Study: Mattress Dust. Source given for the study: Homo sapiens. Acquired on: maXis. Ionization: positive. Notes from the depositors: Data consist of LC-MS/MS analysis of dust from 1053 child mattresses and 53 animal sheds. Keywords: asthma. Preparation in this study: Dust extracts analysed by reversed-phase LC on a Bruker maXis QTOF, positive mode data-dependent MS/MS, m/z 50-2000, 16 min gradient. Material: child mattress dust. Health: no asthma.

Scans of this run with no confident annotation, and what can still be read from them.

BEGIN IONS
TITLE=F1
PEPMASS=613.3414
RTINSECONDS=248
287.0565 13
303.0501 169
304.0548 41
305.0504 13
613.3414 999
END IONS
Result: Ion formula C26H54NaO14+; adduct and structure open. Another ion of the same compound would help confirm this.

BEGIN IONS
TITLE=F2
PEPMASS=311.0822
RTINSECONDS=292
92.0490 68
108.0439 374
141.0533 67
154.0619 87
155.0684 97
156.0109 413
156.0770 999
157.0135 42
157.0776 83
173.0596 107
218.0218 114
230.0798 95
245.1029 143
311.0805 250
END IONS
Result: [M+H]+ of C12H14N4O4S, probably Sulfadimethoxine, COc1cc(NS(=O)(=O)c2ccc(N)cc2)nc(OC)n1. Class: Benzene and substituted derivatives.
Ranked candidates for C12H14N4O4S [M+H]+: Sulfadimethoxine, COc1cc(NS(=O)(=O)c2ccc(N)cc2)nc(OC)n1, p=0.78; sulphamoprine, COc1cc(OC)nc(NS(=O)(=O)c2ccc(N)cc2)n1, p=0.09; Sulfadoxine, COc1ncnc(NS(=O)(=O)c2ccc(N)cc2)c1OC, p=0.05; other, p=0.08
Fragment ions: 311.0805 precursor; 245.1029 C12H13N4O2+ (H2O2S lost); 156.0770 C6H10N3O2+ (*Nc1cc(OC)nc(OC)n1); 156.0109 C6H6NO2S+ (*S(=O)(=O)c1ccc(N)cc1); 154.0619 C6H8N3O2+ (*Nc1cc(OC)nc(OC)n1); 108.0439 C6H6NO+; 92.0490 C6H6N+ (*c1ccc(N)cc1)

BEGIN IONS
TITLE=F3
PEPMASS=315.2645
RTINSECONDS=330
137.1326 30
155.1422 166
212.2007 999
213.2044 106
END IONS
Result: [M+H]+ of C17H34N2O3; best candidate, uncertain: 2-[3-(decanoylamino)propyl-dimethylazaniumyl]acetate, CCCCCCCCCC(=O)NCCC[N+](C)(C)CC(=O)[O-].
Ranked candidates for C17H34N2O3 [M+H]+: 2-[3-(decanoylamino)propyl-dimethylazaniumyl]acetate, CCCCCCCCCC(=O)NCCC[N+](C)(C)CC(=O)[O-], p=0.54; other, p=0.46
Fragment ions: 212.2007 C13H26NO+; 155.1422 C10H19O+

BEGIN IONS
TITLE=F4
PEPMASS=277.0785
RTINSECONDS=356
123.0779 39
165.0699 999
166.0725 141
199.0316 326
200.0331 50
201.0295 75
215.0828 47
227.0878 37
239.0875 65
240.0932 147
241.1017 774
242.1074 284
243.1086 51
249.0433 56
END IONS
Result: [M+H-H2O]+ of C19H15ClO, probably (2-Chlorophenyl)diphenylmethanol, OC(c1ccccc1)(c1ccccc1)c1ccccc1Cl.
Ranked candidates for C19H15ClO [M+H-H2O]+: (2-Chlorophenyl)diphenylmethanol, OC(c1ccccc1)(c1ccccc1)c1ccccc1Cl, p=0.76; other, p=0.24
Fragment ions: 241.1017 C19H13+ (HCl lost); 199.0316 C13H8Cl+ (C6H6 lost); 165.0699 C13H9+

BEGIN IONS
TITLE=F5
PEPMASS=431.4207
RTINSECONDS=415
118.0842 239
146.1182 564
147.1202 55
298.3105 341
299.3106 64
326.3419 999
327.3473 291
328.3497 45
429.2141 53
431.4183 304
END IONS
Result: [M+H]+ of C25H54N2O3; probably CCCCCCCCCCCCCCCCN(CCO)CCCN(CCO)CCO or a near isomer. Class: Organonitrogen compounds.
Ranked candidates for C25H54N2O3 [M+H]+: CCCCCCCCCCCCCCCCN(CCO)CCCN(CCO)CCO, p=0.72; other, p=0.28
Fragment ions: 431.4183 precursor; 326.3419 C21H44NO+; 298.3105 C19H40NO+; 146.1182 C7H16NO2+

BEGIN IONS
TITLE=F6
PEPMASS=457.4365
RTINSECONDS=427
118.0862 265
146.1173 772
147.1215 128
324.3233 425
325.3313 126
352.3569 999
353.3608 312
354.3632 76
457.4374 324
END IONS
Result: Tentatively CCCCCCCCC=CCCCCCCCCN(CCO)CCCN(CCO)CCO or a related isomer (C27H56N2O3, [M+H]+).
Ranked candidates for C27H56N2O3 [M+H]+: CCCCCCCCC=CCCCCCCCCN(CCO)CCCN(CCO)CCO, p=0.65; other, p=0.35
Fragment ions: 457.4374 precursor; 352.3569 C23H46NO+; 324.3233 C21H42NO+; 146.1173 C7H16NO2+; 118.0862 C5H12NO2+

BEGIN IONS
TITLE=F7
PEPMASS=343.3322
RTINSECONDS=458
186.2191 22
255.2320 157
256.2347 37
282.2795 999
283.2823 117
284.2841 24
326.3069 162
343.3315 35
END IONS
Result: C20H43N2O2+; most likely C20H42N2O2 as [M+H]+. No structure assigned.
Ranked candidates for C20H42N2O2 [M+H]+: N-[2-(2-hydroxyethylamino)ethyl]hexadecanamide, CCCCCCCCCCCCCCCC(=O)NCCNCCO, p=0.30; CCCCCCCCCCCCCCCC(=O)N(CCN)CCO (in silico), p=0.09; other, p=0.61
Fragment ions: 343.3315 precursor; 326.3069 C20H40NO2+ (NH3 lost); 282.2795 C18H36NO+ (C2H7NO lost); 255.2320 C16H31O2+ (C4H12N2 lost)

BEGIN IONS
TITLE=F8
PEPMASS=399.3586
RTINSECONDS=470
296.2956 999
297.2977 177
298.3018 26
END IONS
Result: [M+H]+ of C23H46N2O3; probably pendecamaine, CCCCCCCCCCCCCCCC(=O)NCCC[N+](C)(C)CC(=O)[O-] or a near isomer.
Ranked candidates for C23H46N2O3 [M+H]+: pendecamaine, CCCCCCCCCCCCCCCC(=O)NCCC[N+](C)(C)CC(=O)[O-], p=0.80; other, p=0.20
Fragment ions: 296.2956 C19H38NO+

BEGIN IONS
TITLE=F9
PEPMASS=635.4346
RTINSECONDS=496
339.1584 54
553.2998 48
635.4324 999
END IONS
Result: Ion formula C31H64NaO11+; adduct and structure open. Another ion of the same compound would help confirm this.

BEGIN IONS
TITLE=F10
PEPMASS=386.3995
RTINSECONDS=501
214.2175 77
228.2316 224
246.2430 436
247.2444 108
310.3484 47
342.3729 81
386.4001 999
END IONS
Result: [M]+ of C24H52NO2; probably didecyl-bis(2-hydroxyethyl)azanium, CCCCCCCCCC[N+](CCO)(CCO)CCCCCCCCCC or a near isomer.
Ranked candidates for C24H52NO2 [M]+: didecyl-bis(2-hydroxyethyl)azanium, CCCCCCCCCC[N+](CCO)(CCO)CCCCCCCCCC, p=0.73; other, p=0.27
Fragment ions: 386.4001 precursor; 342.3729 C22H48NO+ (C2H4O lost); 310.3484 C21H44N+ (C3H8O2 lost); 246.2430 C14H32NO2+; 228.2316 C14H30NO+; 214.2175 C13H28NO+

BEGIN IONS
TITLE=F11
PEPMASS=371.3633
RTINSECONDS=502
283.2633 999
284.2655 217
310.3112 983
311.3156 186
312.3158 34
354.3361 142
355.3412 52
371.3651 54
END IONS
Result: C22H47N2O2+; most likely C22H46N2O2 as [M+H]+. No structure assigned.
Ranked candidates for C22H46N2O2 [M+H]+: N-[2-(2-hydroxyethylamino)ethyl]octadecanamide, CCCCCCCCCCCCCCCCCC(=O)NCCNCCO, p=0.30; N-(2-aminoethyl)-N-(2-hydroxyethyl)octadecanamide, CCCCCCCCCCCCCCCCCC(=O)N(CCN)CCO, p=0.03; other, p=0.67
Fragment ions: 371.3651 precursor; 354.3361 C22H44NO2+ (NH3 lost); 310.3112 C20H40NO+ (C2H7NO lost); 283.2633 C18H35O2+ (C4H12N2 lost)

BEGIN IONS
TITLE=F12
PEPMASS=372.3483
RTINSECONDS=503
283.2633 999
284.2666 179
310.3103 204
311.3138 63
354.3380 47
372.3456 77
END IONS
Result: C22H46NO3+; most likely C22H45NO3 as [M+H]+. No structure assigned.
Ranked candidates for C22H46NO3 [M]+: 2-hexadecanoyloxyethyl-(2-hydroxyethyl)-dimethylazanium, CCCCCCCCCCCCCCCC(=O)OCC[N+](C)(C)CCO, p=0.11; other, p=0.89
Fragment ions: 372.3456 precursor; 354.3380 C22H44NO2+ (H2O lost); 310.3103 C20H40NO+ (C2H6O2 lost); 283.2633 C18H35O2+ (C4H11NO lost)

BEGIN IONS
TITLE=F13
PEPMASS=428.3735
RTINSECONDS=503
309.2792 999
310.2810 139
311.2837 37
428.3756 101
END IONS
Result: Tentatively CCCCCCCCC=CCCCCCCCC(=O)OCC[N+](C)(CCO)CCO or a related isomer (C25H50NO4, [M]+).
Ranked candidates for C25H50NO4 [M]+: CCCCCCCCC=CCCCCCCCC(=O)OCC[N+](C)(CCO)CCO, p=0.59; other, p=0.41
Fragment ions: 428.3756 precursor; 309.2792 C20H37O2+

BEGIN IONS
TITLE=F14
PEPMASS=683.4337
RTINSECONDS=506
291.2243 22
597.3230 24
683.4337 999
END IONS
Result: [M+H]+ of C37H62O11; best candidate, uncertain: Dereplicator Identification - 26-deoxylaidlomycin, CCC(=O)OC(C(C)C(=O)O)C(C)C1OC2(CCC(C)(C3CCC(C)(C4OC(C5OC(C)(O)C(C)CC5C)CC4C)O3)O2)CC(O)C1C. A better scan would help confirm this.
Ranked candidates for C37H62O11 [M+H]+: Dereplicator Identification - 26-deoxylaidlomycin, CCC(=O)OC(C(C)C(=O)O)C(C)C1OC2(CCC(C)(C3CCC(C)(C4OC(C5OC(C)(O)C(C)CC5C)CC4C)O3)O2)CC(O)C1C, p=0.60; CCC(=O)OC(C(C)C(=O)O)C(C)C1OC2(CCC1C)CCC(C)(C1CCC(C)(C3OC(C4OC(O)(CO)C(C)CC4C)CC3C)O1)O2 (in silico), p=0.03; other, p=0.37
Fragment ions: 683.4337 precursor; 597.3230 C31H49O11+ (C6H14 lost)

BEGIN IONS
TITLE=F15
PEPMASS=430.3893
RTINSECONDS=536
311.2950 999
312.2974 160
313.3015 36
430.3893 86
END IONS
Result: Tentatively bis(2-hydroxyethyl)-methyl-(2-octadecanoyloxyethyl)azanium, CCCCCCCCCCCCCCCCCC(=O)OCC[N+](C)(CCO)CCO or a related isomer (C25H52NO4, [M]+).
Ranked candidates: bis(2-hydroxyethyl)-methyl-(2-octadecanoyloxyethyl)azanium, CCCCCCCCCCCCCCCCCC(=O)OCC[N+](C)(CCO)CCO as [M]+, p=0.62; 2-(2-prop-2-enoxyethoxy)ethyl octadecanoate, C=CCOCCOCCOC(=O)CCCCCCCCCCCCCCCCC as [M+NH4]+, p=0.04; 2-[2-[2-(methylamino)ethoxy]ethoxy]ethyl octadecanoate, CCCCCCCCCCCCCCCCCC(=O)OCCOCCOCCNC as [M+H]+, p=0.03; other, p=0.31
Fragment ions: 430.3893 precursor; 311.2950 C20H39O2+

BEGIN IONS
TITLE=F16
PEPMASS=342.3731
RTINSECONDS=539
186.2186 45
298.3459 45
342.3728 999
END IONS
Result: Ion formula C22H48NO+; adduct and structure open. A better scan would help confirm this.
Ranked candidates for C22H48NO [M]+: 2-hydroxyethyl-dimethyl-octadecylazanium, CCCCCCCCCCCCCCCCCC[N+](C)(C)CCO, p=0.18; 1-hydroxyethyl-dimethyl-octadecylazanium, CCCCCCCCCCCCCCCCCC[N+](C)(C)C(C)O, p=0.04; other, p=0.78
Fragment ions: 342.3728 precursor; 298.3459 C20H44N+ (C2H4O lost)

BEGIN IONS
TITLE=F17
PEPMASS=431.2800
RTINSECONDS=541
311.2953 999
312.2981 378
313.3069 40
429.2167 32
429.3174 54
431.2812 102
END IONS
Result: Tentative composition C26H39O5+. A better scan would help confirm this.

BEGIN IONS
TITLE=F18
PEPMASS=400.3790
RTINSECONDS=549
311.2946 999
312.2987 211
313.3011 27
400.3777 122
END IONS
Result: Tentatively 2-hydroxyethyl-dimethyl-(2-octadecanoyloxyethyl)azanium, CCCCCCCCCCCCCCCCCC(=O)OCC[N+](C)(C)CCO or a related isomer (C24H50NO3, [M]+).
Ranked candidates for C24H50NO3 [M]+: 2-hydroxyethyl-dimethyl-(2-octadecanoyloxyethyl)azanium, CCCCCCCCCCCCCCCCCC(=O)OCC[N+](C)(C)CCO, p=0.59; other, p=0.41
Fragment ions: 400.3777 precursor; 311.2946 C20H39O2+ (C4H11NO lost)

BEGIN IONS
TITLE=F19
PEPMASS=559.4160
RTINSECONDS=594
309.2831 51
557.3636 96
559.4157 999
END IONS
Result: Tentative composition C29H60NaO8+. A better scan would help confirm this.

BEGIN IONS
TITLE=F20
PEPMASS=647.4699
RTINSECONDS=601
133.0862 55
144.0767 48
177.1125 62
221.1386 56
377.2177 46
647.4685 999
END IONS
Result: C33H68NaO10+; most likely C33H68O10 as [M+Na]+. No structure assigned. A better scan would help confirm this.
Ranked candidates for C33H68O10 [M+Na]+: CCCCCCCCCCCCCCCOCCOCCOCCOCCOCCOCCOCCOCCOCCO, p=0.17; CCCCCCCCCCCCOCC(C)OCC(C)OCC(C)OCCOCCOCCOCCOCCOCCO, p=0.07; CCCCCCCCCCCCCOCCOCCOCCOCCOCCOCCOCCOCCOCCOCC, p=0.06; other, p=0.70
Fragment ions: 647.4685 precursor; 377.2177 C16H34NaO8+; 221.1386 C10H21O5+; 177.1125 C8H17O4+; 133.0862 C6H13O3+

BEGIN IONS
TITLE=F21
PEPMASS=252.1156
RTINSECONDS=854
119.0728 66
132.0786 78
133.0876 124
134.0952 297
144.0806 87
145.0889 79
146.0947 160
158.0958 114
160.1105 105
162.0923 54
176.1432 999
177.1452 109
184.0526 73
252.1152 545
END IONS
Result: Candidate ion formulas, none certain: C14H19ClNO+ (87% of fragment height).

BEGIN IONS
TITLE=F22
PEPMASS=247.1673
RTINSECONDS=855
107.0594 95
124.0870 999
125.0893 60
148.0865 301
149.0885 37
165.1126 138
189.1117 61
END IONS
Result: Tentative composition C12H19N6+.
Fragment ions: 189.1117 C10H13N4+ (C2H6N2 lost); 165.1126 C8H13N4+ (C4H6N2 lost); 148.0865 C8H10N3+ (C4H9N3 lost); 124.0870 C6H10N3+; 107.0594 C6H7N2+
